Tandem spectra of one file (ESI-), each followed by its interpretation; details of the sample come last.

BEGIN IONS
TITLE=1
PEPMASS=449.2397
59.014 100 C2H3O2-
71.014 17 C3H3O2-
73.029 4
85.030 9 C4H5O2-
87.009 3
89.025 7 C3H5O3-
93.035 9 C6H5O-
101.025 12 C4H5O3-
113.025 8 C5H5O3-
119.035 4 C4H7O4-
133.030 9 C8H5O2-
134.033 3
159.045 4
161.046 8 C6H9O5-
173.046 21 C7H9O5-
187.077 11 C12H11O2-
191.056 22 C7H11O6-
202.064 4
203.108 3
231.103 9 C14H15O3-
257.082 3
275.093 29
285.038 3
286.040 6
298.045 5
299.050 10
300.056 8
301.061 9
327.052 17
328.055 16
329.057 53
357.062 3
358.065 3
359.067 17
389.218 36 C19H33O8- (loss of C2H4O2)
390.221 5
END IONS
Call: C21H37O10-; most likely C19H34O8 as [M+CH3COO]-. No structure assigned. Energy setting: 27.5.

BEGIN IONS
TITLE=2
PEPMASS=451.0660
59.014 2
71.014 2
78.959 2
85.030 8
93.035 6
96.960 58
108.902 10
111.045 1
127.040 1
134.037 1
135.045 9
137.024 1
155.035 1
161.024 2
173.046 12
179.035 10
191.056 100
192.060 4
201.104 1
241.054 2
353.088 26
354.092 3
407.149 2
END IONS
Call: Low-mass fragments fit 173.046 C7H9O5-, 93.035 C6H5O-, 85.030 C4H5O2-. Energy setting: 27.5.

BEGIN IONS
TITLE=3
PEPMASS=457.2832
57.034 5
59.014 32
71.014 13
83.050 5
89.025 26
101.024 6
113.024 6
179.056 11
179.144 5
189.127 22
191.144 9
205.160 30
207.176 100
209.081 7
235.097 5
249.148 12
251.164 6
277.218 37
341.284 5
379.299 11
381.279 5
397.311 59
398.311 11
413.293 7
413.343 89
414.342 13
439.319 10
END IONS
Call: Low-mass fragments fit 113.024 C5H5O3-, 89.025 C3H5O3-, 83.050 C5H7O-, 71.014 C3H3O2-, 59.014 C2H3O2-. Commonly read as 89.025 (lactate), though other structures fit. Energy setting: 27.5.

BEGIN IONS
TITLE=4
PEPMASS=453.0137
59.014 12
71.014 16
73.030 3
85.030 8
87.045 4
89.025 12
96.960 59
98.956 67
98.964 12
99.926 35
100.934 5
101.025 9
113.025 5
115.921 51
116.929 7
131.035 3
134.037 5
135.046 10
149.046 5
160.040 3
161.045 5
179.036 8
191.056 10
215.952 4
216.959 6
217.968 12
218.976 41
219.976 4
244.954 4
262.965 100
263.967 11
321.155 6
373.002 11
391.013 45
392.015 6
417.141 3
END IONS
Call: Reads as inorganic or metal-containing ion. Energy setting: 27.5.

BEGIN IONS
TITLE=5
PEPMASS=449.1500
59.014 8 C2H3O2-
61.988 8
62.964 19
71.014 1
78.959 57 O3P-
80.975 28 H2O3P-
87.009 2
93.035 11 C6H5O-
96.960 6
111.045 2
113.149 1
133.030 2
134.037 5
135.045 2 C8H7O2-
137.025 1
149.001 14 C4H6O4P-
152.996 5 C3H6O5P-
173.046 23 C7H9O5-
179.012 2 C5H8O5P-
191.056 5
205.159 7
231.103 1
236.968 1
242.983 5 C5H9O7P2-
275.093 9 C15H15O5-
285.125 2
329.057 2
345.206 1
355.168 17 C18H28O5P- (loss of CH3O3P)
356.171 2
379.928 1
385.179 19
386.182 2
387.293 2
431.280 3
449.149 100 precursor
END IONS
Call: Tentative composition C19H31O8P2-. Energy setting: 27.5.

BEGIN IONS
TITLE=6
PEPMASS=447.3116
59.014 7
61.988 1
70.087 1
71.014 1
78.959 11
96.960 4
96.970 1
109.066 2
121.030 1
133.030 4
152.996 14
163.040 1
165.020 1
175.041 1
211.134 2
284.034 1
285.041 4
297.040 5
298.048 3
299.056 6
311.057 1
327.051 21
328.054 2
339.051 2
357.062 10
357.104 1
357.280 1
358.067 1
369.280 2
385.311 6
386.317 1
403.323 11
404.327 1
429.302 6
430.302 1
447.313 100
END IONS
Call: Tentative composition C27H43O5-. Energy setting: 27.5.

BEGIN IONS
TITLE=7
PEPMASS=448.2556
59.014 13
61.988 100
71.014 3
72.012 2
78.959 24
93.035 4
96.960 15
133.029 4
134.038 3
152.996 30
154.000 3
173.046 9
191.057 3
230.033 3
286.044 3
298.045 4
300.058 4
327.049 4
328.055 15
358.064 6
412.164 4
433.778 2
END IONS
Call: Low-mass fragments fit 173.046 C7H9O5-, 59.014 C2H3O2-. Energy setting: 27.5.

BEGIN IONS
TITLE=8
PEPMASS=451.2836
78.959 13 O3P-
96.960 1
110.985 10 CH4O4P-
167.012 11 C4H8O5P-
185.022 2
283.265 100 C18H35O2-
284.268 8
451.284 19 precursor
END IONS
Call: Likely CCCCCCCCCCCCCCCCCC(=O)OCC(O)COP(=O)(O)OC or a close isomer (C22H45O7P, [M-H]-). Energy setting: 27.5.
Ranked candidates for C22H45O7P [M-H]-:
- 0.72 CCCCCCCCCCCCCCCCCC(=O)OCC(O)COP(=O)(O)OC
- 0.03 CCCCCCCCCCCCCCCCCC(=O)OC(CO)COP(=O)(O)OC (in silico)
- 0.25 something else

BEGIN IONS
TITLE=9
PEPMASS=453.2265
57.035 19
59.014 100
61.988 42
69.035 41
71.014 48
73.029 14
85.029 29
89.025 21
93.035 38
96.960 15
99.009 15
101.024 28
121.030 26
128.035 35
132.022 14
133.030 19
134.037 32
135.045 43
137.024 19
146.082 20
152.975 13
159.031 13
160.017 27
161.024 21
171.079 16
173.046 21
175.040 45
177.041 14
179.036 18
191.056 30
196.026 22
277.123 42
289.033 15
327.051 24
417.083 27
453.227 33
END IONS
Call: Low-mass fragments fit 137.024 C7H5O3-, 128.035 C5H6NO3-, 101.024 C4H5O3-, 99.009 C4H3O3-, 93.035 C6H5O-, 89.025 C3H5O3-, 85.029 C4H5O2-, 73.029 C3H5O2-, 71.014 C3H3O2-, 69.035 C4H5O-, 59.014 C2H3O2-, 57.035 C3H5O-. Commonly read as 137.024 (hydroxybenzoate), 93.035 (phenolate), 89.025 (lactate), though other structures fit. Energy setting: 27.5.

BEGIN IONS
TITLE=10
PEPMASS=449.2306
59.014 2
78.959 56 O3P-
93.035 1
96.960 1
96.970 7 H2O4P-
116.928 2
150.980 2
152.996 100 C3H6O5P-
154.000 1
171.007 4 C3H8O6P-
173.046 2
275.094 1
295.228 1
367.165 1
449.232 12 precursor
END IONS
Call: Tentatively the lipid LPA 18:2;O (C21H39O8P, [M-H]-). Energy setting: 27.5.

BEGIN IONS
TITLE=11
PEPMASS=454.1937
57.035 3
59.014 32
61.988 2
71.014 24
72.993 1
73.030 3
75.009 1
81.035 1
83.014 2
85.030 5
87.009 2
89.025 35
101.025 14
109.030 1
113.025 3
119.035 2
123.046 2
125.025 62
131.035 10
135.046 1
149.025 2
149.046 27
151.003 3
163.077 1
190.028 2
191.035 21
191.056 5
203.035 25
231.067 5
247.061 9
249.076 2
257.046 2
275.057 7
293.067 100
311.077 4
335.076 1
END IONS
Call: Low-mass fragments fit 149.046 C5H9O5-, 131.035 C5H7O4-, 125.025 C6H5O3-, 101.025 C4H5O3-, 89.025 C3H5O3-, 85.030 C4H5O2-, 71.014 C3H3O2-, 59.014 C2H3O2-. Commonly read as 89.025 (lactate), though other structures fit. Energy setting: 27.5.

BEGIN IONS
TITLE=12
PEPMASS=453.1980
57.035 1
58.006 3
59.014 96 C2H3O2-
61.988 9
71.014 60 C3H3O2-
72.993 4 C2HO3-
73.030 7 C3H5O2-
83.015 2
85.030 14 C4H5O2-
87.009 4
89.025 100 C3H5O3-
93.035 8 C6H5O-
95.014 3
97.105 1
99.009 2
101.025 37 C4H5O3-
113.025 19 C5H5O3-
119.035 26 C4H7O4-
120.996 5
125.025 3
129.020 1
131.035 18 C5H7O4-
135.046 2
137.025 15 C7H5O3-
143.035 5 C6H7O4-
149.046 50 C5H9O5-
161.046 6 C6H9O5-
173.045 3
179.056 25 C6H11O6-
180.044 1
191.056 7 C7H11O6-
195.051 2
195.067 2
261.134 13 C12H21O6-
393.177 41 C17H29O10- (loss of C2H4O2)
394.180 4
END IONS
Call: [M+CH3COO]- of C17H30O10; a weak lead is 3-Hexenylvicianoside, CCC=CCCOC1OC(COC2OCC(O)C(O)C2O)C(O)C(O)C1O or something close to it. Energy setting: 27.5.

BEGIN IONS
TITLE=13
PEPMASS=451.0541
79.958 3
85.030 1
96.960 100 HO4S-
191.056 22 C7H11O6-
353.088 3
END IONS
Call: Tentative composition C16H19O13S-. Energy setting: 27.5.
Ranked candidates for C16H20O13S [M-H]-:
- 0.11 O=C(CC(OS(=O)(=O)O)c1ccc(O)c(O)c1)OC1CC(O)(C(=O)O)CC(O)C1O (in silico)
- 0.89 something else

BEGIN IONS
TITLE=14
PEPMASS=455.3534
137.061 1 C8H9O2-
164.084 1 C10H12O2-•
375.364 1
455.353 100 precursor
END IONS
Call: Composition C30H47O3-; not identified further. Energy setting: 27.5.

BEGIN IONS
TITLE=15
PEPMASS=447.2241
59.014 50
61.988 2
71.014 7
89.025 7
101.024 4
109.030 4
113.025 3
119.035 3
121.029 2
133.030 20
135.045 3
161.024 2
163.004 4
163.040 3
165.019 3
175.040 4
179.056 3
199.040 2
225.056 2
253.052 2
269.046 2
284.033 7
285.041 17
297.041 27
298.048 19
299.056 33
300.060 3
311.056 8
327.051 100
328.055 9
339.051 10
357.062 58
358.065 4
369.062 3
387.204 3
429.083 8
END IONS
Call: Composition C21H35O10-; not identified further. Much of the strong signal is not assigned to this ion. Energy setting: 27.5.

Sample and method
Organism listed for the study: Phyllostachys edulis
Mass spectrometer: Q Exactive
Project: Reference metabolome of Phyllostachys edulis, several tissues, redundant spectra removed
